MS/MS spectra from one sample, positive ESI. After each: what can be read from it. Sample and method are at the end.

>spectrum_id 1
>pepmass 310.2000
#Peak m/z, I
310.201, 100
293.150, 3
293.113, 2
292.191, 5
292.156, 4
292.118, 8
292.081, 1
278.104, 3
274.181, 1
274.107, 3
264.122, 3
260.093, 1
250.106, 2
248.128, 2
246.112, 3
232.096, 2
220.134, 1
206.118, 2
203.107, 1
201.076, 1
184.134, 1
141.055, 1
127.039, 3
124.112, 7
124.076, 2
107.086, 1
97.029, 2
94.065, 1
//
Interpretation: Tentative composition C17H28NO4+. It comes off at 177 s.

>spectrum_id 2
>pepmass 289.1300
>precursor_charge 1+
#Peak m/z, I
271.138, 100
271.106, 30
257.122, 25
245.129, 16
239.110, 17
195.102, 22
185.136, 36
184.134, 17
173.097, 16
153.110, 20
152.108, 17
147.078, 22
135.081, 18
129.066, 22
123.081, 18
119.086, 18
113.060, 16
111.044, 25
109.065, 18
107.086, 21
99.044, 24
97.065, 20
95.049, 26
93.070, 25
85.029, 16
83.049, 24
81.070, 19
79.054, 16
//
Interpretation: Low-mass fragments fit 152.108 C9H14NO+, 135.081 C9H11O+, 129.066 C5H9N2O2+, 123.081 C8H11O+, 119.086 C9H11+, 113.060 C6H9O2+, 111.044 C6H7O2+, 109.065 C7H9O+, 107.086 C8H11+, 99.044 C5H7O2+, 97.065 C6H9O+, 95.049 C6H7O+, 93.070 C7H9+, 85.029 C4H5O2+, 83.049 C5H7O+, 81.070 C6H9+, 79.054 C6H7+. It comes off at 178 s.

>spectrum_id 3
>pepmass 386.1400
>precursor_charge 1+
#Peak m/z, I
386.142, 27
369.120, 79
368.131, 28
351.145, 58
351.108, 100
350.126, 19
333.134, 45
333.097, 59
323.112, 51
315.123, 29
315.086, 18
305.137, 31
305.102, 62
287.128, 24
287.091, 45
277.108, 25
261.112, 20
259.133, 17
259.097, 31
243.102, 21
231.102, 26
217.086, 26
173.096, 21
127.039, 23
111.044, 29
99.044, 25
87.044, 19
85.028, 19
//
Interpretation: Low-mass fragments fit 127.039 C6H7O3+, 111.044 C6H7O2+, 99.044 C5H7O2+, 87.044 C4H7O2+, 85.028 C4H5O2+. It comes off at 179 s.

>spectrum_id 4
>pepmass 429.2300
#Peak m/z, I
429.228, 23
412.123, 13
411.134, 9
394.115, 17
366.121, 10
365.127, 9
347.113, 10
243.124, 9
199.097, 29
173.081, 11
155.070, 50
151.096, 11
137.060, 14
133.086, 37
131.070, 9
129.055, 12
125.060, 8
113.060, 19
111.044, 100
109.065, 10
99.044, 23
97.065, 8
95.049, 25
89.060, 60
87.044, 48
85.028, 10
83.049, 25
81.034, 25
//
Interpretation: Tentative formulas, best first: C22H37O6S+ (score 0.21, explains 89%). Low-mass fragments fit 173.081 C8H13O4+, 155.070 C8H11O3+, 133.086 C6H13O3+, 131.070 C6H11O3+, 129.055 C6H9O3+, 125.060 C7H9O2+, 113.060 C6H9O2+, 111.044 C6H7O2+, 109.065 C7H9O+, 99.044 C5H7O2+, 97.065 C6H9O+, 95.049 C6H7O+, 89.060 C4H9O2+, 87.044 C4H7O2+, 85.028 C4H5O2+, 83.049 C5H7O+, 81.034 C5H5O+. Possible markers: 133.086 (polyethylene glycol unit), 89.060 (polyethylene glycol unit). It comes off at 179 s.

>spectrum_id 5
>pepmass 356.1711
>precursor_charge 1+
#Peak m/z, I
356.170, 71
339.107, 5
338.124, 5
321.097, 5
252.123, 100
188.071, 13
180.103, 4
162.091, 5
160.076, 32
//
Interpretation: Ion C17H26NO7+, likely [M+H]+ of C17H25NO7; structure open. It comes off at 180 s.
Peaks:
- 160.076: C10H10NO+
- 162.091: C10H12NO+
- 180.103: C10H14NO2+
- 188.071: C11H10NO2+
- 252.123: C13H18NO4+
- 356.170: C17H26NO7+ precursor

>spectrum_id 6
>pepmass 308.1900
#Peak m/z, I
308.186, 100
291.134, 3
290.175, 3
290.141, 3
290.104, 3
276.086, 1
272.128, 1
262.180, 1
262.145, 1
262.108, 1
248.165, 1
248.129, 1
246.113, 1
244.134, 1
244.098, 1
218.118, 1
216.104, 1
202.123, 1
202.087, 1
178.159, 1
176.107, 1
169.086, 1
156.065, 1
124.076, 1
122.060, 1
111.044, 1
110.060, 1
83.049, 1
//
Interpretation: Likely calcium adduct ion: CaC16H30NO2+. It comes off at 181 s.

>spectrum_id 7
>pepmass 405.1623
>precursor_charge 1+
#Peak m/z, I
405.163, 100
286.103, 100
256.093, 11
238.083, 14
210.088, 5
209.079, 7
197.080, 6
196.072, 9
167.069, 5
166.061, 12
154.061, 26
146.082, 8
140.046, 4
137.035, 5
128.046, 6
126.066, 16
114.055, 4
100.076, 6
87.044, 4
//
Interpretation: Tentative formulas, best first: C15H25N4O9+ (score 0.73, explains 100%). The first would be C15H24N4O9 as [M+H]+. Assuming C15H25N4O9+: fragments: 286.103 C11H16N3O6+, 256.093 C10H14N3O5+, 238.083 C10H12N3O4+, 210.088 C9H12N3O3+, 196.072 C8H10N3O3+, 166.061 C7H8N3O2+, 154.061 C6H8N3O2+, 146.082 C6H12NO3+, 140.046 C5H6N3O2+, 137.035 C6H5N2O2+, 128.046 C4H6N3O2+, 126.066 C5H8N3O+, 114.055 C5H8NO2+, 100.076 C5H10NO+, 87.044 C4H7O2+. It comes off at 182 s.

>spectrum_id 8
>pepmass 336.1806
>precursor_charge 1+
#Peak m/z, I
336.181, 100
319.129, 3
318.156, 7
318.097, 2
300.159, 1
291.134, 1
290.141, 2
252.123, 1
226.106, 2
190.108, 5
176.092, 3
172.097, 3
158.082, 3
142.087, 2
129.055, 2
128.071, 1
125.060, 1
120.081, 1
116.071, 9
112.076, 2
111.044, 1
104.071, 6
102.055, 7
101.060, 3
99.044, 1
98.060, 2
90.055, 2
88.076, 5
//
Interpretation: Tentative composition C18H26NO5+. It comes off at 183 s.
Possible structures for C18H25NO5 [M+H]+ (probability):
- Senecionine, CC=C1CC(C)C(C)(O)C(=O)OCC2=CCN3CCC(OC1=O)C23 0.09
- Neotriangularine, CC=C(C)C(=O)OC1CCN2CC=C(COC(=O)C(=CC)CO)C12 0.04
- other 0.87
Peaks:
- 88.076: C4H10NO+
- 90.055: C3H8NO2+
- 98.060: C5H8NO+
- 99.044: C5H7O2+
- 101.060: C5H9O2+
- 102.055: C4H8NO2+
- 104.071: C4H10NO2+
- 111.044: C6H7O2+
- 112.076: C6H10NO+
- 116.071: C5H10NO2+
- 120.081: C8H10N+
- 125.060: C7H9O2+
- 128.071: C6H10NO2+
- 129.055: C6H9O3+
- 142.087: C7H12NO2+
- 158.082: C7H12NO3+
- 172.097: C8H14NO3+
- 176.092: C7H14NO4+
- 190.108: C8H16NO4+
- 252.123: C13H18NO4+ (loss of C5H8O)
- 300.159: C18H22NO3+ (loss of 2 H2O)
- 336.181: C18H26NO5+ precursor

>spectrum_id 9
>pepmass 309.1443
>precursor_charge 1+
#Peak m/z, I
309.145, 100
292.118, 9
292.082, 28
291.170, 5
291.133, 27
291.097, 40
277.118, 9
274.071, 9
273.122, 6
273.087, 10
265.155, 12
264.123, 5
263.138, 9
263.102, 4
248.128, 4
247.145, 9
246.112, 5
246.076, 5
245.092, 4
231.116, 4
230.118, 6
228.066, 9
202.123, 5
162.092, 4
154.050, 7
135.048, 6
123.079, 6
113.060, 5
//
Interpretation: Composition C15H21N2O5+; not identified further. A better scan would help confirm this. It comes off at 183 s.
Peaks:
- 113.060: C6H9O2+
- 154.050: C7H8NO3+
- 162.092: C10H12NO+
- 202.123: C13H16NO+
- 228.066: C13H10NO3+ (loss of C2H11NO2)
- 230.118: C14H16NO2+ (loss of CH5NO3)
- 245.092: C13H13N2O3+ (loss of C2H8O2)
- 246.076: C13H12NO4+ (loss of C2H9NO)
- 246.112: C14H16NO3+ (loss of CH5NO2)
- 247.145: C14H19N2O2+ (loss of CH2O3)
- 248.128: C14H18NO3+ (loss of CH3NO2)
- 264.123: C14H18NO4+ (loss of CH3NO)
- 265.155: C14H21N2O3+ (loss of CO2)
- 277.118: C14H17N2O4+ (loss of CH4O)
- 291.133: C15H19N2O4+ (loss of H2O)
- 292.118: C15H18NO5+ (loss of NH3)
- 309.145: C15H21N2O5+ precursor

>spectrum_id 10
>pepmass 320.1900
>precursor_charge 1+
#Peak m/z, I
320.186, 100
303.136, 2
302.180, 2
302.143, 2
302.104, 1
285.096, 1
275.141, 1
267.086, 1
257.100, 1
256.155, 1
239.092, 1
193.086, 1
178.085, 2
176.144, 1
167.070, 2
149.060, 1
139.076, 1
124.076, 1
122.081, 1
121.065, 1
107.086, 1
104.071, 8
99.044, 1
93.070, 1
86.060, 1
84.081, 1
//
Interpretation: Tentative formulas, best first: C15H30NO4S+ (score 0.55, explains 61%). The first would be C15H29NO4S as [M+H]+. Assuming C15H30NO4S+: fragments: 302.180 C15H28NO3S+, 256.155 C13H22NO4+, 176.144 C12H18N+, 167.070 C9H11O3+, 149.060 C9H9O2+, 139.076 C8H11O2+, 124.076 C7H10NO+, 122.081 C4H12NO3+, 121.065 C8H9O+, 107.086 C8H11+, 104.071 C4H10NO2+, 99.044 C5H7O2+, 93.070 C7H9+, 86.060 C4H8NO+, 84.081 C5H10N+. Precursor loses H2O to 302.180. It comes off at 183 s.

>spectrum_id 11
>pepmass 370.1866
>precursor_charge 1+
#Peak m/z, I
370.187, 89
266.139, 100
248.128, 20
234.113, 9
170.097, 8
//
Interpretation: Tentative composition C18H28NO7+. The call may need more than this one scan. It comes off at 184 s.
Peaks:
- 170.097: C12H12N+
- 234.113: C13H16NO3+
- 248.128: C14H18NO3+
- 266.139: C14H20NO4+
- 370.187: C18H28NO7+ precursor

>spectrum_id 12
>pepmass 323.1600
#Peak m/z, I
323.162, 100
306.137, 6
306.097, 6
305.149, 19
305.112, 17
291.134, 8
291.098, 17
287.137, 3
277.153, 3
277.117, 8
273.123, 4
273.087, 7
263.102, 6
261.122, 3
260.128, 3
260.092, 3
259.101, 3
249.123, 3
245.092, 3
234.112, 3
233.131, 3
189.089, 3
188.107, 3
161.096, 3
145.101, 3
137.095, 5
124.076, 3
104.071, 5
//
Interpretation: Tentative composition C16H23N2O5+. A better scan would help confirm this. It comes off at 184 s.
Peaks:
- 104.071: C4H10NO2+
- 124.076: C7H10NO+
- 145.101: C11H13+
- 161.096: C11H13O+
- 188.107: C12H14NO+
- 234.112: C13H16NO3+ (loss of C3H7NO2)
- 245.092: C13H13N2O3+ (loss of C3H10O2)
- 249.123: C13H17N2O3+ (loss of C3H6O2)
- 260.092: C14H14NO4+ (loss of C2H9NO)
- 260.128: C15H18NO3+ (loss of CH5NO2)
- 263.102: C13H15N2O4+ (loss of C3H8O)
- 291.134: C15H19N2O4+ (loss of CH4O)
- 305.149: C16H21N2O4+ (loss of H2O)
- 323.162: C16H23N2O5+ precursor

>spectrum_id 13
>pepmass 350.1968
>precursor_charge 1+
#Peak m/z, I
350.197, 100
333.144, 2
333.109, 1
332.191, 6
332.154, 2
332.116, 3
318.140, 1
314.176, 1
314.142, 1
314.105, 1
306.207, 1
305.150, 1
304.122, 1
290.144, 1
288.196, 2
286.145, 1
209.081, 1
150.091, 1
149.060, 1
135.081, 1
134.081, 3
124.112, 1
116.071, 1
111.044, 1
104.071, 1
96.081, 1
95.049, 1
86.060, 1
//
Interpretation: Tentative composition C19H28NO5+. A better scan would help confirm this. It comes off at 185 s.

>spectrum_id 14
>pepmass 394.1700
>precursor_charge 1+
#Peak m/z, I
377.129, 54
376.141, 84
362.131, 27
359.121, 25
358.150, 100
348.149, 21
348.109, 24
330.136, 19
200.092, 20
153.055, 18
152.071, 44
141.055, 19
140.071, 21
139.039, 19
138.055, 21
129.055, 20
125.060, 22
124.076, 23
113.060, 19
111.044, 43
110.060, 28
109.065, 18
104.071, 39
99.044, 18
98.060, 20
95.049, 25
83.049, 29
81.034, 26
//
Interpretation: Low-mass fragments fit 153.055 C8H9O3+, 152.071 C8H10NO2+, 141.055 C7H9O3+, 140.071 C7H10NO2+, 139.039 C7H7O3+, 138.055 C7H8NO2+, 129.055 C6H9O3+, 125.060 C7H9O2+, 124.076 C7H10NO+, 113.060 C6H9O2+, 111.044 C6H7O2+, 110.060 C6H8NO+, 109.065 C7H9O+, 104.071 C4H10NO2+, 99.044 C5H7O2+, 98.060 C5H8NO+, 95.049 C6H7O+, 83.049 C5H7O+, 81.034 C5H5O+. It comes off at 185 s.

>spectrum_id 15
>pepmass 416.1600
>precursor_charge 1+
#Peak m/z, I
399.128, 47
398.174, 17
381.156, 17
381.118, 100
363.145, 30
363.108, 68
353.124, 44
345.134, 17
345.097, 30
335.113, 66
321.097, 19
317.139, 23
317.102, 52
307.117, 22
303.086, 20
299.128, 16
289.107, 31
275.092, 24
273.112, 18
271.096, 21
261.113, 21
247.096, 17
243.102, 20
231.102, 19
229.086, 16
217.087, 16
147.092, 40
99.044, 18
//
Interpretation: Low-mass fragments fit 147.092 C9H11N2+, 99.044 C5H7O2+. It comes off at 186 s.

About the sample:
Source given for the study: environmental samples
Instrument: Q Exactive
Study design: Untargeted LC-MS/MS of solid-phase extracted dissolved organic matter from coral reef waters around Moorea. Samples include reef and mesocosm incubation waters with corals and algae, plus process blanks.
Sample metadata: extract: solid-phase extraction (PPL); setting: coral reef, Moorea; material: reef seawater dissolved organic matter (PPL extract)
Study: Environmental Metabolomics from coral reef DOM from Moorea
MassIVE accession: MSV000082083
